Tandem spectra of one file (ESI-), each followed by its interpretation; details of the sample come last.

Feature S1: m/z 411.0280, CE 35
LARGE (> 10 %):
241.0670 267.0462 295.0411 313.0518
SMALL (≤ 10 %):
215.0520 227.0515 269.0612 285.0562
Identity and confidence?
Formula candidates: C11H17N4O7P2S- (score 0.27, explains 100%). Neutral losses: H3PO4 to 313.0518. Elutes at 9.0 min.

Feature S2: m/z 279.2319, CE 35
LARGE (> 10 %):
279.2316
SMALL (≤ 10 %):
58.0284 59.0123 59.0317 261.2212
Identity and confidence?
Composition C18H31O2-; not identified further. Elutes at 1.9 min.

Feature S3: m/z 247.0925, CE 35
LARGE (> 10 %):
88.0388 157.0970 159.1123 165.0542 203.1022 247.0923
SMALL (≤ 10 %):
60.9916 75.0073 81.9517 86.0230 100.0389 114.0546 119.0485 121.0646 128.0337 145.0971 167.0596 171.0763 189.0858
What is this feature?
Composition C9H15N2O6-; not identified further. Elutes at 7.7 min.

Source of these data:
Sample origin: Mus musculus
Acquired on: Thermo Q Exactive Orbitrap
Health: normal pregnancy (euglycemic)
Genotype: wild type dam
Treatment: 13C-glucose infusion of dam for 3 hours
Material: maternal serum
Time: embryonic day 15
Sample: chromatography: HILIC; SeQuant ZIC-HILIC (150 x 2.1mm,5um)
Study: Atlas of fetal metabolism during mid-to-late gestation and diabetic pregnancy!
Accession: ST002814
